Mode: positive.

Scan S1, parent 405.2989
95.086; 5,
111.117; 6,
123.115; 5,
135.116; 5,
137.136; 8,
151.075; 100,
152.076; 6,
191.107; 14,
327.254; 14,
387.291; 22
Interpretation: Ion formula probably C25H41O4+. Estimated probability 0.88. Observed at 6.9 min.
Peaks: 95.086: C7H11+; 111.117: C8H15+; 135.116: C10H15+; 151.075: C9H11O2+; 191.107: C12H15O2+; 327.254: C19H35O4+; 387.291: C25H39O3+

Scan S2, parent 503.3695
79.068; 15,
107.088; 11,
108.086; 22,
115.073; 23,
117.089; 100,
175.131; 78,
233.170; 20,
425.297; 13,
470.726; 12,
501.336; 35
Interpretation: Not annotated. Observed at 6.9 min.

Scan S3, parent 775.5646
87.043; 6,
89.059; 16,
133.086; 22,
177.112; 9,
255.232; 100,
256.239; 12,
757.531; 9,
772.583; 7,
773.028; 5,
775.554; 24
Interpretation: Low-mass fragments fit 133.086 C6H13O3+, 89.059 C4H9O2+, 87.043 C4H7O2+. Commonly read as 133.086 (polyethylene glycol unit), 89.059 (polyethylene glycol unit), though other structures fit. Observed at 6.9 min.

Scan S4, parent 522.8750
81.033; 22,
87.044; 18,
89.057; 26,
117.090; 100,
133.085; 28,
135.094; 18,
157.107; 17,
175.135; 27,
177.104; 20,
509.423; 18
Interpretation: Low-mass fragments fit 157.107 C6H13N4O+, 87.044 C4H7O2+. Observed at 7.0 min.

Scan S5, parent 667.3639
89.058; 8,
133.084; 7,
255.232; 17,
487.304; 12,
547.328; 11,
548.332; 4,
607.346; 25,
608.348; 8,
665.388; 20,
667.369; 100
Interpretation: No annotation. Observed at 7.0 min.

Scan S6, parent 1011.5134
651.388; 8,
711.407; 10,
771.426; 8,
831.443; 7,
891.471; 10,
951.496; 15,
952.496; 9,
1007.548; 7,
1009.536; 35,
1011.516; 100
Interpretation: Ion formula probably C49H80NaO20+. Estimated probability 0.60. Observed at 7.0 min.
Peaks: 711.407: C39H60NaO10+; 771.426: C41H64NaO12+; 1011.516: C49H80NaO20+ precursor

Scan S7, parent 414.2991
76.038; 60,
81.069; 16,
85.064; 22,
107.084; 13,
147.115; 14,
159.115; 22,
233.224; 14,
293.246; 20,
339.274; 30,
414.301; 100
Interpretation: Composition C26H40NO3+; not identified further. This scan alone may not settle the call. Observed at 7.0 min.

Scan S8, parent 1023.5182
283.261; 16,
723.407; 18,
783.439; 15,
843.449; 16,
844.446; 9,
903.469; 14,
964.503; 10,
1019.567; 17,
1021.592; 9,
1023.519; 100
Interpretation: Ion formula probably C50H80NaO20+. This scan alone may not settle the call. Estimated probability 0.78. Observed at 7.0 min.
Peaks: 723.407: C40H60NaO10+; 783.439: C37H67O17+; 843.449: C44H68NaO14+; 1023.519: C50H80NaO20+ precursor
Ranked candidates for C50H80O20 [M+Na]+: COC1CC(OC2C(O)CC(OC3CCC4(C)C(=CCC5(O)C4CC(OC(C)=O)C4(C)C(O)(C(C)=O)CCC54O)C3)OC2C)OC(C)C1OC1CC(OC)C(OC2OC(C)C(O)C(OC)C2O)C(C)O1, p=0.10; not listed, p=0.90

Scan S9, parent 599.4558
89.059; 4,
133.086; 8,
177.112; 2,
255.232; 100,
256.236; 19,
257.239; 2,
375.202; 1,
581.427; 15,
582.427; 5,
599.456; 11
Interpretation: Ion formula probably C31H65O10+. The selected precursor is its M+2 isotope peak. Estimated probability 0.54. Observed at 7.0 min.

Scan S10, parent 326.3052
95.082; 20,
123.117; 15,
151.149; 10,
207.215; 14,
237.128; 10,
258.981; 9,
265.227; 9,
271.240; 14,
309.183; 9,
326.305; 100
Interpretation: Composition C20H40NO2+; not identified further. Observed at 7.0 min.

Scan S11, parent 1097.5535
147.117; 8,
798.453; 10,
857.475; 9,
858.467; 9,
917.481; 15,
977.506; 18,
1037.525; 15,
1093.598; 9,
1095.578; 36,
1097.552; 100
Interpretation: Ion formula probably C53H86NaO22+. This scan alone may not settle the call. Estimated probability 0.68. Observed at 7.0 min.
Peaks: 147.117: C11H15+; 917.481: C47H74NaO16+; 1037.525: C51H82NaO20+; 1097.552: C53H86NaO22+ precursor

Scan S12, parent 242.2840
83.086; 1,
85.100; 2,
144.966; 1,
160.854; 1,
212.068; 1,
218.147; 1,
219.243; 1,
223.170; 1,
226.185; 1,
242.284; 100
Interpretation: Composition C16H36N+; not identified further. Observed at 7.0 min.

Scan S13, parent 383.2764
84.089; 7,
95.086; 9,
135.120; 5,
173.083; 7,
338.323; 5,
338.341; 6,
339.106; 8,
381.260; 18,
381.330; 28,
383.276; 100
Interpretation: Ion formula probably C22H39O5+. This scan alone may not settle the call. Observed at 7.1 min.

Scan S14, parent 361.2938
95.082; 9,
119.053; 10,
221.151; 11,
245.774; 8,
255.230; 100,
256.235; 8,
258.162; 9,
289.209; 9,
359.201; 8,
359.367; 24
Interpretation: Ion C20H41O5+, likely [M+H]+ of C20H40O5; structure open. Estimated probability 0.77. Observed at 7.1 min.
Peaks: 255.230: C16H31O2+
Ranked candidates for C20H40O5 [M+H]+: 2-[2-(2-hydroxyethoxy)ethoxy]ethyl tetradecanoate, CCCCCCCCCCCCCC(=O)OCCOCCOCCO, p=0.44; 2-[2-(2-hydroxyethoxy)ethoxy]ethyl 2-butyl-4-ethyloctanoate, CCCCC(CC)CC(CCCC)C(=O)OCCOCCOCCO, p=0.05; CCCCCCCCCCCCCCCC(=O)OC(CO)COCO, p=0.04; not listed, p=0.47

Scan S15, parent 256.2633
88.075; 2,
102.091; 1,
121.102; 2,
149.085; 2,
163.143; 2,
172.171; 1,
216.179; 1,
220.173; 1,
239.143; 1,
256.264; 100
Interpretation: Ion formula probably C16H34NO+. Observed at 7.1 min.

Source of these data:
Organism or sample type: Homo sapiens
Acquired on: maXis
Study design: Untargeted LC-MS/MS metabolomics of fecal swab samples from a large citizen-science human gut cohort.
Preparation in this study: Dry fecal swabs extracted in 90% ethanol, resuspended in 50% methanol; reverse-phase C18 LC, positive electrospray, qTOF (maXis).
Material: feces
Extract: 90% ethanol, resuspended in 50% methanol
Project: AmericanGut3K dataset
Keywords: Fecal
